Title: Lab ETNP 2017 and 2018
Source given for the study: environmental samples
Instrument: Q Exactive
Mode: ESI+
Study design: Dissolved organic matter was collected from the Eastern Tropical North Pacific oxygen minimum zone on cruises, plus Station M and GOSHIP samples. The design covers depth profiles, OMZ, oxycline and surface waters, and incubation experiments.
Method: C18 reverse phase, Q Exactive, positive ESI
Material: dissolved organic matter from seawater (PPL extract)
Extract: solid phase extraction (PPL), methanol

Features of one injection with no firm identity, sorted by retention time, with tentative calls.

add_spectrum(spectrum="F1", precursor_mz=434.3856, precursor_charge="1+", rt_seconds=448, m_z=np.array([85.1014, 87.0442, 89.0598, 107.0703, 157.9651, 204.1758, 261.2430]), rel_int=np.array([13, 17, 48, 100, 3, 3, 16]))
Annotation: By mass alone: 107.0703 C4H11O3+, 89.0598 C4H9O2+, 87.0442 C4H7O2+, 85.1014 C6H13+. Commonly read as 89.0598 (polyethylene glycol unit), though other structures fit. Candidate ion formulas, none certain: C24H52NO5+, score 0.31.

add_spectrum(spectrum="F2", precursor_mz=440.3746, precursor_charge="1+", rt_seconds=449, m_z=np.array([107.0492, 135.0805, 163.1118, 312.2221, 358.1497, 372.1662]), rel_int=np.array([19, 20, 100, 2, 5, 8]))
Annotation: By mass alone: 163.1118 C11H15O+, 135.0805 C9H11O+, 107.0492 C7H7O+. Candidate ion formulas, none certain: C26H50NO4+, score 0.27.

add_spectrum(spectrum="F3", precursor_mz=604.4784, precursor_charge="1+", rt_seconds=450, m_z=np.array([79.0544, 81.0699, 89.0598, 91.0542, 93.0699, 105.0700, 107.0856, 127.0753, 139.0753, 151.0965, 157.1006, 159.1168, 183.1168, 195.1380]), rel_int=np.array([72, 20, 47, 28, 27, 35, 92, 18, 62, 19, 18, 26, 19, 100]), ann=["C6H7+", "C6H9+", "", "C7H7+", "C7H9+", "C8H9+", "C8H11+", "C7H11O2+", "C8H11O2+", "C6H15O4+", "C12H13+", "C12H15+", "C14H15+", "C12H19O2+"])
Annotation: Ion formula probably C33H66NO8+. Estimated probability 0.68.
Structure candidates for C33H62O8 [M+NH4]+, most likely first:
- PM-toxin B, CCCCCC(O)CC(=O)CCCCCC(O)CC(=O)CCCCCC(O)CC(=O)CCCCCC(O)CC(C)O (0.45)
- other (0.55)

add_spectrum(spectrum="F4", precursor_mz=498.4024, precursor_charge="1+", rt_seconds=454, m_z=np.array([85.1013, 89.0598, 93.0699, 117.0911, 121.1013, 133.0858, 151.0955, 171.0135, 177.1124, 177.1270, 219.1748, 221.1545, 327.1997, 481.3730]), rel_int=np.array([17, 100, 6, 5, 6, 49, 5, 6, 12, 8, 5, 6, 8, 11]), ann=["C6H13+", "C4H9O2+", "C7H9+", "C6H13O2+", "C9H13+", "C6H13O3+", "", "C3H7O8+", "C8H17O4+", "C12H17O+", "C15H23O+", "C14H21O2+", "", "C25H53O8+ (NH3 lost)"])
Annotation: Tentatively CCCCCCCCCCCOCCOCCOCCOCCOCCOCCOCCO or a related isomer (C25H52O8, [M+NH4]+). Likely class: Organooxygen compounds. Estimated probability 0.52.
Structure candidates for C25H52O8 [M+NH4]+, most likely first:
- CCCCCCCCCCCOCCOCCOCCOCCOCCOCCOCCO (0.52)
- other (0.48)

add_spectrum(spectrum="F5", precursor_mz=598.4664, precursor_charge="1+", rt_seconds=456, m_z=np.array([85.1012, 137.0600, 151.1119, 165.0548, 175.1115, 177.1274, 193.1223, 221.1174, 233.1902, 265.1434, 305.2678, 321.2056, 525.3781]), rel_int=np.array([3, 5, 2, 5, 2, 2, 37, 100, 4, 12, 3, 3, 5]), ann=["", "C8H9O2+", "", "C9H9O3+", "", "", "C12H17O2+", "C13H17O3+", "", "C15H21O4+", "", "", "C30H53O7+ (C4H11N lost)"])
Annotation: Ion formula probably C34H64NO7+. Estimated probability 0.69.

add_spectrum(spectrum="F6", precursor_mz=606.4562, precursor_charge="1+", rt_seconds=464, m_z=np.array([83.0856, 85.1013, 89.0598, 128.1069, 129.0910, 155.1074, 177.1125, 243.2326, 267.2318, 285.1845, 349.2961, 459.3688, 468.0421, 606.4625]), rel_int=np.array([8, 33, 77, 13, 21, 12, 15, 20, 6, 6, 6, 100, 6, 9]), ann=["C6H11+", "C6H13+", "", "", "C7H13O2+", "C9H15O2+", "", "C15H31O2+", "C17H31O2+", "C19H25O2+", "C19H41O5+", "C26H51O6+ (C6H13NO3 lost)", "", "C32H64NO9+ (precursor)"])
Annotation: Ion formula probably C32H64NO9+. Estimated probability 0.63.

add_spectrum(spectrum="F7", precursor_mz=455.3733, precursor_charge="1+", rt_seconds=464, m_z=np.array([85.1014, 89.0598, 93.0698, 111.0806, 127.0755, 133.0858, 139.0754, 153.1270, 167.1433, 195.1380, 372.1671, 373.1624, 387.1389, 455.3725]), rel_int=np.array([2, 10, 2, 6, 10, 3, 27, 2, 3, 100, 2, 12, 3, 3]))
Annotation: Candidate ion formulas, none certain: C27H51O5+, score 0.87. If C27H51O5+: peaks explained: 195.1380 C12H19O2+, 139.0754 C8H11O2+, 127.0755 C7H11O2+, 111.0806 C7H11O+.

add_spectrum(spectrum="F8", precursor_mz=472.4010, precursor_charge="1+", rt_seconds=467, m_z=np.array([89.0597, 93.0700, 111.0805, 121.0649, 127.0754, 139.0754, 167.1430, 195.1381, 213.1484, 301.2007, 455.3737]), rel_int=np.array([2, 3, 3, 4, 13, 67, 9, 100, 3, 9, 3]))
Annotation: Candidate ion formulas, none certain: C27H54NO5+, score 0.68. The first would be C27H50O5 as [M+NH4]+. If C27H54NO5+: assigned ions: 301.2007 C16H29O5+, 195.1381 C12H19O2+, 167.1430 C11H19O+, 139.0754 C8H11O2+, 127.0754 C7H11O2+, 121.0649 C8H9O+.

add_spectrum(spectrum="F9", precursor_mz=562.4305, precursor_charge="1+", rt_seconds=468, m_z=np.array([83.0859, 85.1013, 89.0600, 97.1013, 99.1170, 117.0912, 128.1069, 129.0909, 133.0864, 155.1789, 199.2063, 287.2584, 415.3422, 562.4353]), rel_int=np.array([5, 49, 21, 10, 12, 8, 20, 19, 6, 15, 11, 25, 100, 10]), ann=["C6H11+", "C6H13+", "", "C7H13+", "C7H15+", "C6H13O2+", "", "C7H13O2+", "", "C11H23+", "C13H27O+", "C17H35O3+", "C24H47O5+ (C6H13NO3 lost)", "C30H60NO8+ (precursor)"])
Annotation: Ion formula probably C30H60NO8+. Estimated probability 0.84.

add_spectrum(spectrum="F10", precursor_mz=322.2954, precursor_charge="1+", rt_seconds=469, m_z=np.array([85.1013, 89.0598, 107.0702, 133.0859, 151.0965, 305.2686]), rel_int=np.array([18, 100, 6, 25, 70, 15]), ann=["C6H13+", "", "C4H11O3+", "", "C6H15O4+ (C11H25N lost)", "C17H37O4+ (NH3 lost)"])
Annotation: Tentatively 2-[2-(2-undecoxyethoxy)ethoxy]ethanol, CCCCCCCCCCCOCCOCCOCCO or a related isomer (C17H36O4, [M+NH4]+). Likely class: Organooxygen compounds. Estimated probability 0.69.
Structure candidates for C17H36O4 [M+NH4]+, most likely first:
- 2-[2-(2-undecoxyethoxy)ethoxy]ethanol, CCCCCCCCCCCOCCOCCOCCO (0.69)
- 2-[2-[2-(9-methyldecoxy)ethoxy]ethoxy]ethanol, CC(C)CCCCCCCCOCCOCCOCCO (0.07)
- other (0.24)

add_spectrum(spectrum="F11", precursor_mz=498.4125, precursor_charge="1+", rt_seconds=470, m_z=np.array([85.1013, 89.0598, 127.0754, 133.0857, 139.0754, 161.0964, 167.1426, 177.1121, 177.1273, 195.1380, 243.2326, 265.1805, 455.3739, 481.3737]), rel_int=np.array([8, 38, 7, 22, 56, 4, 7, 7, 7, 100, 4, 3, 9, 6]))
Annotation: By mass alone: 133.0857 C6H13O3+, 127.0754 C7H11O2+, 89.0598 C4H9O2+, 85.1013 C6H13+. Commonly read as 133.0857 (polyethylene glycol unit), 89.0598 (polyethylene glycol unit), though other structures fit.

add_spectrum(spectrum="F12", precursor_mz=454.3752, precursor_charge="1+", rt_seconds=476, m_z=np.array([85.1012, 89.0598, 97.1016, 133.0859, 177.1123, 177.1271, 195.1225, 195.1378, 243.2316, 283.1746, 371.1639, 372.1662, 386.1823, 437.3485]), rel_int=np.array([20, 88, 6, 56, 12, 8, 5, 16, 7, 22, 19, 100, 13, 14]), ann=["C6H13+", "C4H9O2+", "C7H13+", "C6H13O3+", "C8H17O4+", "C12H17O+", "C8H19O5+", "C12H19O2+", "C15H31O2+", "C12H27O7+ (C11H25N lost)", "", "", "", "C23H49O7+ (NH3 lost)"])
Annotation: Ion formula C23H52NO7+; adduct and structure open. Likely class: Organooxygen compounds. Estimated probability 0.99.

add_spectrum(spectrum="F13", precursor_mz=410.3478, precursor_charge="1+", rt_seconds=477, m_z=np.array([85.1013, 89.0598, 91.8646, 97.1012, 99.1166, 107.0703, 133.0860, 151.0964, 177.1124, 195.1230, 239.1490, 243.2318, 287.2594, 393.3216]), rel_int=np.array([19, 100, 2, 4, 3, 2, 51, 5, 12, 5, 27, 3, 3, 20]), ann=["C6H13+", "", "", "", "", "", "", "C6H15O4+", "", "C8H19O5+", "C10H23O6+ (C11H25N lost)", "", "", "C21H45O6+ (NH3 lost)"])
Annotation: Tentatively 2-[2-[2-[2-(2-undecoxyethoxy)ethoxy]ethoxy]ethoxy]ethanol, CCCCCCCCCCCOCCOCCOCCOCCOCCO or a related isomer (C21H44O6, [M+NH4]+). Likely class: Organooxygen compounds. Estimated probability 0.66.
Structure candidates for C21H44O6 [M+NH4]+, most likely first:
- 2-[2-[2-[2-(2-undecoxyethoxy)ethoxy]ethoxy]ethoxy]ethanol, CCCCCCCCCCCOCCOCCOCCOCCOCCO (0.66)
- CC(C)CCCCCCCCOCCOCCOCCOCCOCCO (0.05)
- other (0.29)

add_spectrum(spectrum="F14", precursor_mz=305.2683, precursor_charge="1+", rt_seconds=496, m_z=np.array([84.9598, 85.1012, 89.0597, 90.9767, 99.1170, 107.0702, 133.0858, 151.0965, 197.8904, 215.9010, 253.8804, 258.8811, 276.8959]), rel_int=np.array([2, 18, 100, 9, 2, 6, 16, 33, 5, 3, 11, 3, 2]), ann=["", "C6H13+", "", "", "", "C4H11O3+ (C13H26O lost)", "", "C6H15O4+ (C11H22 lost)", "", "", "", "", ""])
Annotation: Tentatively 2-[2-(2-undecoxyethoxy)ethoxy]ethanol, CCCCCCCCCCCOCCOCCOCCO or a related isomer (C17H36O4, [M+H]+). Likely class: Organooxygen compounds. Estimated probability 0.69.
Structure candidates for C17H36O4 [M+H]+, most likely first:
- 2-[2-(2-undecoxyethoxy)ethoxy]ethanol, CCCCCCCCCCCOCCOCCOCCO (0.69)
- 2-[2-[2-(8-methyldecoxy)ethoxy]ethoxy]ethanol, CCC(C)CCCCCCCOCCOCCOCCO (0.03)
- other (0.28)

add_spectrum(spectrum="F15", precursor_mz=261.2425, precursor_charge="1+", rt_seconds=501, m_z=np.array([84.9599, 85.1013, 89.0598, 90.0101, 99.1172, 103.8503, 107.0703, 129.9619, 179.9037, 181.9185, 207.8982, 219.8975, 237.9086, 255.9186]), rel_int=np.array([9, 37, 100, 2, 2, 2, 71, 2, 2, 5, 2, 4, 49, 9]), ann=["", "C6H13+ (C9H20O3 lost)", "", "", "", "", "C4H11O3+ (C11H22 lost)", "", "", "", "", "", "", ""])
Annotation: Tentatively 2-(2-undecoxyethoxy)ethanol, CCCCCCCCCCCOCCOCCO or a related isomer (C15H32O3, [M+H]+). Likely class: Organooxygen compounds. Estimated probability 0.52.
Structure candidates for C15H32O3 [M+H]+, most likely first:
- 2-(2-undecoxyethoxy)ethanol, CCCCCCCCCCCOCCOCCO (0.40)
- other (0.60)

add_spectrum(spectrum="F16", precursor_mz=322.2951, precursor_charge="1+", rt_seconds=514, m_z=np.array([75.8810, 85.1014, 89.0597, 99.1166, 107.0701, 133.0860, 151.0965, 158.8717, 261.7722, 305.2668]), rel_int=np.array([2, 17, 100, 4, 6, 27, 73, 2, 3, 14]), ann=["", "C6H13+", "", "", "C4H11O3+", "", "C6H15O4+ (C11H25N lost)", "", "", ""])
Annotation: Tentatively 2-[2-(2-undecoxyethoxy)ethoxy]ethanol, CCCCCCCCCCCOCCOCCOCCO or a related isomer (C17H36O4, [M+NH4]+). Likely class: Organooxygen compounds. Estimated probability 0.69.
Structure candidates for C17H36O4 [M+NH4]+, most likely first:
- 2-[2-(2-undecoxyethoxy)ethoxy]ethanol, CCCCCCCCCCCOCCOCCOCCO (0.69)
- 2-[2-[2-(9-methyldecoxy)ethoxy]ethoxy]ethanol, CC(C)CCCCCCCCOCCOCCOCCO (0.07)
- other (0.24)
